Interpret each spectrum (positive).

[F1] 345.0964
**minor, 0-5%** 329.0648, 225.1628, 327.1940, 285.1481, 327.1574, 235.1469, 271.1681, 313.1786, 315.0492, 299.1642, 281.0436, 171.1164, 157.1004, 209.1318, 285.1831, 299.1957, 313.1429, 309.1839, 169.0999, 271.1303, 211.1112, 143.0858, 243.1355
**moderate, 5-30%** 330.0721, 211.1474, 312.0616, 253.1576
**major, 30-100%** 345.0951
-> Likely formula C18H16O7 ([M+H]+, ion C18H17O7+). Retention time: 8.3 min.

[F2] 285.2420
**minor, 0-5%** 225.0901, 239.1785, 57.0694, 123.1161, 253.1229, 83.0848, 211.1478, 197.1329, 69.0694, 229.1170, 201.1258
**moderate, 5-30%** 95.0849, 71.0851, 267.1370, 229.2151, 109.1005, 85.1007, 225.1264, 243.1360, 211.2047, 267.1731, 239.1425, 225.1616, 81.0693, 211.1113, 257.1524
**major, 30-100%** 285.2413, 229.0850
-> The ion is C17H33O3+. Retention time: 8.4 min.

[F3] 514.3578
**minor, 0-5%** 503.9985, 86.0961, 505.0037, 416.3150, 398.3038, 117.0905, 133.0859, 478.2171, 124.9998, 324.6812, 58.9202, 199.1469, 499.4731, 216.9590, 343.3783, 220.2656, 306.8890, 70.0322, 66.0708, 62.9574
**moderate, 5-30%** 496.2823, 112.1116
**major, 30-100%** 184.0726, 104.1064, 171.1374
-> Low-mass fragments fit 171.1374 C10H19O2+, 112.1116 C7H14N+, 104.1064 C5H14NO+. No confident formula. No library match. Retention time: 8.3 min.

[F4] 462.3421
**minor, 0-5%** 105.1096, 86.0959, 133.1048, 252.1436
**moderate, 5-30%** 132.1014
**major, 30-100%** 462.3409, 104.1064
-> Tentatively LDGCC 14:0, CCCCCCCCCCCCCC(=O)OCC(O)COC(OCC[N+](C)(C)C)C(=O)[O-] or a related isomer (C24H47NO7, [M+H]+). Retention time: 8.6 min.
Candidates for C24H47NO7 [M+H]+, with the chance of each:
LDGCC 14:0, CCCCCCCCCCCCCC(=O)OCC(O)COC(OCC[N+](C)(C)C)C(=O)[O-], p=0.63
something else, p=0.37
Fragment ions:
462.3409 = C24H48NO7+ precursor
132.1014 = C6H14NO2+
104.1064 = C5H14NO+

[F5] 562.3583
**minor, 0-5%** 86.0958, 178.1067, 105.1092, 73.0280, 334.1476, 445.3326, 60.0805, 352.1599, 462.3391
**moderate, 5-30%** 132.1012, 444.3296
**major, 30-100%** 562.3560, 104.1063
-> Low-mass fragments fit 132.1012 C6H14NO2+, 104.1063 C5H14NO+. Formula candidates: C28H52NO10+ 0.85. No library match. Retention time: 8.8 min.

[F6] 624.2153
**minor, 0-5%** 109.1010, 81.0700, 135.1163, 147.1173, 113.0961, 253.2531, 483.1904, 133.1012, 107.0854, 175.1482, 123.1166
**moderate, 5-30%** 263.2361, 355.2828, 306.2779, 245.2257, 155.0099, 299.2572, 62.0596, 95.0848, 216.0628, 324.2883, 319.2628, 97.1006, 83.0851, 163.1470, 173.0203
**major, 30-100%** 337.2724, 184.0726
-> Low-mass fragments fit 163.1470 C12H19+, 97.1006 C7H13+, 95.0848 C7H11+, 83.0851 C6H11+, 62.0596 C2H8NO+. No confident formula. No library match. Retention time: 8.6 min.

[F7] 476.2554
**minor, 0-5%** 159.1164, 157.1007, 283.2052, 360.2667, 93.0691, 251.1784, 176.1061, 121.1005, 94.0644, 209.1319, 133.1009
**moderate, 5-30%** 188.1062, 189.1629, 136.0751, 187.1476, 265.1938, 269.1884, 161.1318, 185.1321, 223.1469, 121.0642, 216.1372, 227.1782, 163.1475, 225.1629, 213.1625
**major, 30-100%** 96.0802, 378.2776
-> Neutral losses: H3PO4 to 378.2776. Low-mass fragments fit 163.1475 C12H19+, 161.1318 C12H17+, 136.0751 C8H10NO+, 121.0642 C8H9O+, 96.0802 C6H10N+. Formula candidates: C26H39NO5P+ 0.29. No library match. Retention time: 8.4 min.

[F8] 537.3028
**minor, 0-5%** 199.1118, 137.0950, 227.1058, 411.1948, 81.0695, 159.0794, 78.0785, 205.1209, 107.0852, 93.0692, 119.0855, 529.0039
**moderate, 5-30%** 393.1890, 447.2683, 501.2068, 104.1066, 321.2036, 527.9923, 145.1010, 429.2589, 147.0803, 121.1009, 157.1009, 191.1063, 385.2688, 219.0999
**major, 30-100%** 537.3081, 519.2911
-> Neutral losses: H2O to 519.2911. Low-mass fragments fit 157.1009 C12H13+, 145.1010 C11H13+, 137.0950 C9H13O+, 121.1009 C9H13+, 104.1066 C5H14NO+. No confident formula. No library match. Retention time: 8.6 min.

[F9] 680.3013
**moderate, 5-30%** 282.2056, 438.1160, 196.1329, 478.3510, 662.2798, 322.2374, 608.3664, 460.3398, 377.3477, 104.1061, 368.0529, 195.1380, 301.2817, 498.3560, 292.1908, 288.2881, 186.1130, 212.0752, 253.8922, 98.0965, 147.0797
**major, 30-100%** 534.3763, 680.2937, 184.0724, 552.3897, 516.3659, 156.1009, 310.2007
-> Low-mass fragments fit 156.1009 C8H14NO2+, 104.1061 C5H14NO+, 98.0965 C6H12N+. No confident formula. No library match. Retention time: 8.6 min.

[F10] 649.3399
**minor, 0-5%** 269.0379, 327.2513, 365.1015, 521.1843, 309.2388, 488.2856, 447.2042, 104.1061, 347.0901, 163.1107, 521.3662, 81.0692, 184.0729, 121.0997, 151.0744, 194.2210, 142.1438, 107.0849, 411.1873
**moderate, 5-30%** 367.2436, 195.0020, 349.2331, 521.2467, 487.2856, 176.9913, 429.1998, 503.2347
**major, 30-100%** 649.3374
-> Ion formula probably C29H54NaO14+. A better scan would help confirm this. Retention time: 8.4 min.

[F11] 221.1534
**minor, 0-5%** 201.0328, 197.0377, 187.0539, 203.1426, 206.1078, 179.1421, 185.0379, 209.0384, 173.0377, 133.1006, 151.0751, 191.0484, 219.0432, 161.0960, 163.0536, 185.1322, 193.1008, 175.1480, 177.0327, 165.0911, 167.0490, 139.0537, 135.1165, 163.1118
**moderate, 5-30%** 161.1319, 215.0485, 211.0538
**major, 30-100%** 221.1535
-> Likely formula C14H20O2 ([M+H]+, ion C14H21O2+). Retention time: 8.5 min.

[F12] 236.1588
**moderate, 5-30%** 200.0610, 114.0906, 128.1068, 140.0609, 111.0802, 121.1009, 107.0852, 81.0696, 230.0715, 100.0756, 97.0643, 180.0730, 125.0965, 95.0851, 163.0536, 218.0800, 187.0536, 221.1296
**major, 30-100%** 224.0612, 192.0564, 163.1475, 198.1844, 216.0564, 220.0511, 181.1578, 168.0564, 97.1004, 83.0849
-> Ion formula probably C12H25ClNO+. What was isolated is the M+2 isotope of that ion. Retention time: 8.7 min.

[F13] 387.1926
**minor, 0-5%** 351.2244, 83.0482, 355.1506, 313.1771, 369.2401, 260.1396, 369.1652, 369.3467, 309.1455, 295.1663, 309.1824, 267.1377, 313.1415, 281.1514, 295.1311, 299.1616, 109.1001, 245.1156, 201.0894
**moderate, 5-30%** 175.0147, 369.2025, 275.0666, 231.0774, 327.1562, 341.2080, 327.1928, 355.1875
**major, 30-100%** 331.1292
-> Ion formula probably C21H27N2O5+. A better scan would help confirm this. Retention time: 8.5 min.

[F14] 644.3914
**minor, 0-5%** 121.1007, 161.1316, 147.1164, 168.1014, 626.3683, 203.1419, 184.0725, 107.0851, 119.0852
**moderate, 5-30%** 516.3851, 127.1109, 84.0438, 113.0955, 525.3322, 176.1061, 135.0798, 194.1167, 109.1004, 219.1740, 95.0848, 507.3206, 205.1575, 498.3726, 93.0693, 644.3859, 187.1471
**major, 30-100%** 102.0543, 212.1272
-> Low-mass fragments fit 135.0798 C9H11O+, 127.1109 C8H15O+, 113.0955 C7H13O+, 109.1004 C8H13+, 102.0543 C4H8NO2+, 95.0848 C7H11+, 93.0693 C7H9+, 84.0438 C4H6NO+. No confident formula. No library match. Retention time: 8.5 min.

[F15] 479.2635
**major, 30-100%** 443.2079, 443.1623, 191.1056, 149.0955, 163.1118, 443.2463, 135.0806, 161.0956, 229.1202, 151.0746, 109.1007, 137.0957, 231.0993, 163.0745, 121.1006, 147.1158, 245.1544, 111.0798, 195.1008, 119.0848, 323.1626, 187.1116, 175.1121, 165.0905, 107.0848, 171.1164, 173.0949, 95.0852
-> Likely formula C26H38O8 ([M+H]+, ion C26H39O8+). Retention time: 8.4 min.
Fragment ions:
195.1008 = C11H15O3+
191.1056 = C12H15O2+
187.1116 = C13H15O+
173.0949 = C12H13O+
171.1164 = C13H15+
165.0905 = C10H13O2+
163.1118 = C11H15O+
163.0745 = C10H11O2+
161.0956 = C11H13O+
151.0746 = C9H11O2+
149.0955 = C10H13O+
147.1158 = C11H15+
137.0957 = C9H13O+
135.0806 = C9H11O+
121.1006 = C9H13+
119.0848 = C9H11+
111.0798 = C7H11O+
109.1007 = C8H13+
107.0848 = C8H11+
95.0852 = C7H11+

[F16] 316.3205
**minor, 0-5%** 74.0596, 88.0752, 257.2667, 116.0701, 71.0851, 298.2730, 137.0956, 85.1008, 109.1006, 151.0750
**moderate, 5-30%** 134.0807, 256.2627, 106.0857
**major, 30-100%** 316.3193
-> The ion is C19H42NO2+. Retention time: 8.4 min.
Candidates, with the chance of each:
2-[2-hydroxyethyl(pentadecyl)amino]ethanol, CCCCCCCCCCCCCCCN(CCO)CCO as [M+H]+, p=0.17
FA 19:0, CCCCCCCCCCCCCCCCCCC(=O)O as [M+NH4]+, p=0.11
Methyl stearate, CCCCCCCCCCCCCCCCCC(=O)OC as [M+NH4]+, p=0.07
something else, p=0.65
Fragment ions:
316.3193 = C19H42NO2+ precursor
256.2627 = C16H34NO+ (loss of C3H8O)
109.1006 = C8H13+
106.0857 = C4H12NO2+
88.0752 = C4H10NO+
85.1008 = C6H13+
74.0596 = C3H8NO+
71.0851 = C5H11+

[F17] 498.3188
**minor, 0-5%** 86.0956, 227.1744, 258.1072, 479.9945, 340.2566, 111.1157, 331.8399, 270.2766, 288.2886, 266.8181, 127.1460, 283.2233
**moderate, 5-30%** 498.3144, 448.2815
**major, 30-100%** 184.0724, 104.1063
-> A weak lead: LPC 15:0;O, C23H48NO8P, [M+H]+. Retention time: 8.4 min.
Fragment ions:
498.3144 = C23H49NO8P+ precursor
448.2815 = C22H43NO6P+ (loss of CH6O2)
184.0724 = C5H15NO4P+
104.1063 = C5H14NO+
86.0956 = C5H12N+

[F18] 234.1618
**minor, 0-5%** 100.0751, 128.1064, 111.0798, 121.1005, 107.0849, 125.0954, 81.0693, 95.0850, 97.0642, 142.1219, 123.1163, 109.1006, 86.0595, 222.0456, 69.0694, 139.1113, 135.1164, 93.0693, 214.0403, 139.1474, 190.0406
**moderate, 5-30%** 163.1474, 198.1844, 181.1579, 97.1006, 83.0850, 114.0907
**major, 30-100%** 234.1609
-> Ion formula probably C12H25ClNO+. Retention time: 8.7 min.
Fragment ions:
234.1609 = C12H25ClNO+ precursor
198.1844 = C12H24NO+ (loss of HCl)
142.1219 = C8H16NO+ (loss of C4H9Cl)
139.1474 = C10H19+ (loss of C2H6ClNO)
128.1064 = C7H14NO+ (loss of C5H11Cl)
125.0954 = C8H13O+ (loss of C4H12ClN)
123.1163 = C9H15+ (loss of C3H10ClNO)
121.1005 = C9H13+ (loss of C3H12ClNO)
114.0907 = C6H12NO+ (loss of C6H13Cl)
111.0798 = C7H11O+ (loss of C5H14ClN)
109.1006 = C8H13+ (loss of C4H12ClNO)
107.0849 = C8H11+ (loss of C4H14ClNO)
100.0751 = C5H10NO+ (loss of C7H15Cl)
97.1006 = C7H13+ (loss of C5H12ClNO)
97.0642 = C6H9O+ (loss of C6H16ClN)
95.0850 = C7H11+ (loss of C5H14ClNO)
93.0693 = C7H9+ (loss of C5H16ClNO)
86.0595 = C4H8NO+ (loss of C8H17Cl)
83.0850 = C6H11+ (loss of C6H14ClNO)
81.0693 = C6H9+ (loss of C6H16ClNO)
69.0694 = C5H9+ (loss of C7H16ClNO)

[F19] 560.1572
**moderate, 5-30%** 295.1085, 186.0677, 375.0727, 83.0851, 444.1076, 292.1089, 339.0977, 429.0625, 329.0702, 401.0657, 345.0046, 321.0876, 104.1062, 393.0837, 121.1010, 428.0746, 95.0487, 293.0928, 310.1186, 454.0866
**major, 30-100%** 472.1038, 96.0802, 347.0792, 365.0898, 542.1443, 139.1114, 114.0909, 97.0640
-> Neutral losses: H2O to 542.1443. Low-mass fragments fit 139.1114 C9H15O+, 121.1010 C9H13+, 114.0909 C6H12NO+, 104.1062 C5H14NO+, 97.0640 C6H9O+, 96.0802 C6H10N+, 95.0487 C6H7O+, 83.0851 C6H11+. No confident formula. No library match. Retention time: 8.3 min.

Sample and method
Source given for the study: environmental samples
Instrument: LTQ Orbitrap Elite
Sample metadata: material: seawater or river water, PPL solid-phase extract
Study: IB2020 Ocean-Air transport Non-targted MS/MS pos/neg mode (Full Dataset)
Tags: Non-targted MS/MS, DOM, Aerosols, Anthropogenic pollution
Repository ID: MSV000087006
